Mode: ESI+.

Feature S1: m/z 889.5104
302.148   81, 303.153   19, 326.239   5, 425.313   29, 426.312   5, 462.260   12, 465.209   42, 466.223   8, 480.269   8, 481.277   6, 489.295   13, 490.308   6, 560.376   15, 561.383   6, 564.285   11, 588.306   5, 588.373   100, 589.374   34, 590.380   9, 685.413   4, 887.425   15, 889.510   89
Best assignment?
[M+H]+ of C47H68N8O9; a weak lead is CC(C)CC(N)C(=O)NC(CC(C)C)C(=O)NC(C(=O)NC(C(=O)NC(Cc1ccc(O)cc1)C(=O)N1CCCC1C(=O)NC(Cc1c[nH]c2ccccc12)C(=O)O)C(C)C)C(C)C or something close to it. A better scan would help confirm this. Retention 283 s.
Annotated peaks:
889.510 C47H69N8O9+ (precursor)
326.239 C12H32N5O5+
Chance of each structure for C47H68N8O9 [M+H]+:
61% CC(C)CC(N)C(=O)NC(CC(C)C)C(=O)NC(C(=O)NC(C(=O)NC(Cc1ccc(O)cc1)C(=O)N1CCCC1C(=O)NC(Cc1c[nH]c2ccccc12)C(=O)O)C(C)C)C(C)C
39% none of these

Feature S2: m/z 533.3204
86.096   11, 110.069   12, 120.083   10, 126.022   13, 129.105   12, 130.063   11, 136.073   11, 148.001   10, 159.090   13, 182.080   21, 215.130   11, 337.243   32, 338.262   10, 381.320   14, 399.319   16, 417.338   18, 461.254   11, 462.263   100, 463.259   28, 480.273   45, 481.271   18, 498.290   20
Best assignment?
[M+NH4]+ of C26H45NO7S; probably Taurocholic acid, CC(CCC(=O)NCCS(=O)(=O)O)C1CCC2C3C(O)CC4CC(O)CCC4(C)C3CC(O)C12C or a near isomer. Class: Steroids and steroid derivatives. A better scan would help confirm this. Retention 285 s.
Annotated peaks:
498.290 C26H44NO6S+
481.271 C25H41N2O5S+
480.273 C26H42NO5S+
463.259 C25H39N2O4S+
462.263 C26H40NO4S+
461.254 C23H41O7S+
417.338 C24H49O3S+
399.319 C22H43N2O4+
381.320 C24H45OS+
337.243 C17H37O4S+
182.080 C9H12NO3+
159.090 C10H11N2+
126.022 C2H8NO3S+
86.096 C5H12N+
Chance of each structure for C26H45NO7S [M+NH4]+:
39% Taurocholic acid, CC(CCC(=O)NCCS(=O)(=O)O)C1CCC2C3C(O)CC4CC(O)CCC4(C)C3CC(O)C12C
12% CC(CCC(=O)NCCS(=O)(=O)O)C1CCC2C3(O)CCC4CC(O)CCC4(C)C3CC(O)C12C
4% CC1CC(O)CC2CC(O)C3C(CC(O)C4(C)C(C(C)CCC(=O)NCCS(=O)(=O)O)CCC34)C12
3% CC(CCC(=O)NCCS(=O)(=O)O)C1CCC2C3CC(O)C4CC(O)CCC4(C)C3CC(O)C12C
42% none of these

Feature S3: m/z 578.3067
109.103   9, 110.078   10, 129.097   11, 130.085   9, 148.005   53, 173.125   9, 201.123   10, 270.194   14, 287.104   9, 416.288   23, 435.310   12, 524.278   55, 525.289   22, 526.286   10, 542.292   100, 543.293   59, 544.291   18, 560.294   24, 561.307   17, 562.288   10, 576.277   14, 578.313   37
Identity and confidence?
Best ion formula, uncertain: C29H49NNaO7S+. Retention 289 s.
Annotated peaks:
578.313 C29H49NNaO7S+ (precursor)
562.288 C28H45NNaO7S+
130.085 C6H12NO2+
109.103 C8H13+

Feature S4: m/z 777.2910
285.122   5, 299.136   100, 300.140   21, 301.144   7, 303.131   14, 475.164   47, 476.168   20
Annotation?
Ion C39H45N4O13+, likely [M+H]+ of C39H44N4O13; structure open. Retention 292 s.

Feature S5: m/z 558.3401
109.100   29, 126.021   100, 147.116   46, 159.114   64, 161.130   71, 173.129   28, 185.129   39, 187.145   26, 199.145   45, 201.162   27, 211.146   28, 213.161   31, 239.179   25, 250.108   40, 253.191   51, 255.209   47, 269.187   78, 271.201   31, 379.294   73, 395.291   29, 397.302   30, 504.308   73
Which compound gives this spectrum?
Ion C29H52NO7S+, likely [M+H]+ of C29H51NO7S; structure open. Retention 293 s.

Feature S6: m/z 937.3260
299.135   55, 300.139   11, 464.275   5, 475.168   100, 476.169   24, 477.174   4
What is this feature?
[M+H]+ of C45H52N4O18; a weak lead is Bilirubin diglucuronide, C=CC1=C(C)C(=Cc2[nH]c(Cc3[nH]c(C=C4NC(=O)C(C)=C4C=C)c(C)c3CCC(=O)OC3OC(C(=O)O)C(O)C(O)C3O)c(CCC(=O)OC3OC(C(=O)O)C(O)C(O)C3O)c2C)NC1=O or something close to it. Class: Tetrapyrroles and derivatives. Retention 300 s.
Chance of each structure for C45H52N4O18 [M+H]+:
30% Bilirubin diglucuronide, C=CC1=C(C)C(=Cc2[nH]c(Cc3[nH]c(C=C4NC(=O)C(C)=C4C=C)c(C)c3CCC(=O)OC3OC(C(=O)O)C(O)C(O)C3O)c(CCC(=O)OC3OC(C(=O)O)C(O)C(O)C3O)c2C)NC1=O
4% C=CC1=C(C)C(OC(=O)C2OC(O)C(O)C(O)C2O)=NC1=Cc1[nH]c(Cc2[nH]c(C=C3N=C(OC(=O)C4OC(O)C(O)C(O)C4O)C(C=C)=C3C)c(C)c2CCC(=O)O)c(CCC(=O)O)c1C
66% none of these

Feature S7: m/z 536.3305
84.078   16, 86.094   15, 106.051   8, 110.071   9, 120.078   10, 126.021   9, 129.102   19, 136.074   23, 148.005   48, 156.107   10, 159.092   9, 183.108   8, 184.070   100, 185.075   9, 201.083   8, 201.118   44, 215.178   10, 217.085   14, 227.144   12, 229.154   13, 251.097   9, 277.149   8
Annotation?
Best ion formula, uncertain: C26H51NO8P+. A better scan would help confirm this. Retention 322 s.

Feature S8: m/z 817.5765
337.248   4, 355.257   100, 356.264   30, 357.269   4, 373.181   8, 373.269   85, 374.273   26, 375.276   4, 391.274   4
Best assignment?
Best ion formula, uncertain: C48H81O10+. A better scan would help confirm this. Some main peaks are unassigned, so the spectrum may be mixed. Retention 324 s.

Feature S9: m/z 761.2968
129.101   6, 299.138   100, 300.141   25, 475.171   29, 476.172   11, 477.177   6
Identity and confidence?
[M+H]+ of C39H44N4O12; a weak lead is Bilirubin glucuronide, C=CC1=C(C)C(=Cc2[nH]c(Cc3[nH]c(C=C4NC(=O)C(C)=C4C=C)c(C)c3CCC(=O)O)c(CCC(=O)OC3OC(C(=O)O)C(O)C(O)C3O)c2C)NC1=O or something close to it. Class: Tetrapyrroles and derivatives. Retention 336 s.
Annotated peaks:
129.101 C6H13N2O+
Chance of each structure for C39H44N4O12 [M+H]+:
23% Bilirubin glucuronide, C=CC1=C(C)C(=Cc2[nH]c(Cc3[nH]c(C=C4NC(=O)C(C)=C4C=C)c(C)c3CCC(=O)O)c(CCC(=O)OC3OC(C(=O)O)C(O)C(O)C3O)c2C)NC1=O
21% mono(glucosyluronic acid)bilirubin, C=CC1=C(C)C(=Cc2[nH]c(Cc3[nH]c(C=C4NC(=O)C(C)=C4C=C)c(C)c3CCC(=O)OC3OC(C(=O)O)C(O)C(O)C3O)c(CCC(=O)O)c2C)NC1=O
3% C=CC1=C(C)C(=Cc2[nH]c(Cc3[nH]c(C=C4NC(=O)C(C)=C4C=C)c(C)c3CCC(=O)O)c(CCC(=O)OC3C(O)C(O)OC(C(=O)O)C3O)c2C)NC1=O
3% C=CC1=C(C)C(=Cc2[nH]c(Cc3[nH]c(C=C4NC(=O)C(C)=C4C=C)c(C)c3CCC(=O)O)c(CCC(=O)OC3C(O)OC(C(=O)O)C(O)C3O)c2C)NC1=O
50% none of these

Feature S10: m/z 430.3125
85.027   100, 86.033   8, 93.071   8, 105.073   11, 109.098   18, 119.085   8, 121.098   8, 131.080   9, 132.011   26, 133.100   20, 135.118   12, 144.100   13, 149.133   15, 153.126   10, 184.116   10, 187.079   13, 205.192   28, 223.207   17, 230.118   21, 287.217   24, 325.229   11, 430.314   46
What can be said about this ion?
Best ion formula, uncertain: C23H44NO6+. A better scan would help confirm this. Retention 337 s.
Annotated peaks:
430.314 C23H44NO6+ (precursor)
230.118 C14H16NO2+
223.207 C15H27O+
153.126 C10H17O+
149.133 C11H17+
135.118 C10H15+
133.100 C10H13+
119.085 C9H11+
93.071 C7H9+
85.027 C4H5O2+

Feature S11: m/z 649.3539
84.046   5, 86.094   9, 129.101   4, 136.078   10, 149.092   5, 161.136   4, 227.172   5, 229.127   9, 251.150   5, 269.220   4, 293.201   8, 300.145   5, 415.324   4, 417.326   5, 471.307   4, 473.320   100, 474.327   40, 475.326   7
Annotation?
Best ion formula, uncertain: C33H54NaO11+. Retention 338 s.
Annotated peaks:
473.320 C27H46NaO5+
417.326 C23H45O6+
415.324 C27H43O3+
251.150 C11H23O6+
149.092 C8H14NaO+

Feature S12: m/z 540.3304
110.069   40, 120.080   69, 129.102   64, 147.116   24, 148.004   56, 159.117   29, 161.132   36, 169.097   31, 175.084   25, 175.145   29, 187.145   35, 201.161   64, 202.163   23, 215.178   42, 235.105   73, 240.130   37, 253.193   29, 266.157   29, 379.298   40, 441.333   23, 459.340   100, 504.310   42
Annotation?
Composition C29H50NO6S+; not identified further. Class: Steroids and steroid derivatives. A better scan would help confirm this. Retention 339 s.
Annotated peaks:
504.310 C29H46NO4S+
441.333 C29H45O3+
379.298 C27H39O+
253.193 C19H25+
215.178 C16H23+
161.132 C12H17+
159.117 C12H15+
147.116 C11H15+
120.080 C8H10N+

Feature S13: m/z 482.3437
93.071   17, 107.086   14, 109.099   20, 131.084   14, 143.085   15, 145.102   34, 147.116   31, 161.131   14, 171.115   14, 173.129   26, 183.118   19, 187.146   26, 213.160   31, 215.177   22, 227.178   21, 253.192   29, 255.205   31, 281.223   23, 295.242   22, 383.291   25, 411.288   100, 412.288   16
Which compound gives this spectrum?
Ion C27H48NO6+, likely [M+NH4]+ of C27H44O6; structure open. Retention 343 s.
Annotated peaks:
411.288 C27H39O3+
383.291 C26H39O2+
227.178 C17H23+
215.177 C16H23+
187.146 C14H19+
183.118 C14H15+
171.115 C13H15+
161.131 C12H17+
147.116 C11H15+
145.102 C11H13+
143.085 C11H11+
131.084 C10H11+
107.086 C8H11+
93.071 C7H9+
Chance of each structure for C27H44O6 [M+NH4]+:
26% CC(CC=CC(CO)C(=O)O)C1CCC2C3C(O)CC4CC(O)CCC4(C)C3CC(O)C12C
74% none of these

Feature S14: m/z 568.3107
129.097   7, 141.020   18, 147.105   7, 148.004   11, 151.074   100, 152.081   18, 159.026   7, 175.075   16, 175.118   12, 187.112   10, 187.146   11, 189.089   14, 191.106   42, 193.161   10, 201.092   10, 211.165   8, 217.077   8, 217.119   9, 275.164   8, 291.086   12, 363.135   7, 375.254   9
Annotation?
Ion C29H46NO10+, likely [M+NH4]+ of C29H42O10; structure open. A better scan would help confirm this. Retention 345 s.
Annotated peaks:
375.254 C23H35O4+
291.086 C15H15O6+
275.164 C17H23O3+
201.092 C13H13O2+
193.161 C13H21O+
191.106 C12H15O2+
187.146 C14H19+
187.112 C13H15O+
175.075 C11H11O2+
151.074 C9H11O2+

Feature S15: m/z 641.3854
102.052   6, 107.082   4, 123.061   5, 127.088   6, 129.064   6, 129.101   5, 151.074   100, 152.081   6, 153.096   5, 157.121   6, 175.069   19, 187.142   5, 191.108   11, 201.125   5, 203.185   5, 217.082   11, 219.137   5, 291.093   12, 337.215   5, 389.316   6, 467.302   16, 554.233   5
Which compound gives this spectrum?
Ion C34H57O11+, likely [M+H]+ of C34H56O11; structure open. A better scan would help confirm this. Retention 359 s.
Annotated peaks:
467.302 C26H43O7+
337.215 C23H29O2+
291.093 C8H19O11+
219.137 C14H19O2+
201.125 C14H17O+
191.108 C12H15O2+
157.121 C9H17O2+
151.074 C9H11O2+

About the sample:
Organism: Mus musculus
Acquired on: maXis
Extract: methanol-water (7:3)
Treatment: gavage of Tyrosocholic acid
Health: healthy
Material: jejunum
Background: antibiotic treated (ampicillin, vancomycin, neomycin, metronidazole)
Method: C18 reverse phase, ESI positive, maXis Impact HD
Project: Antibiotic Mice All Tissue
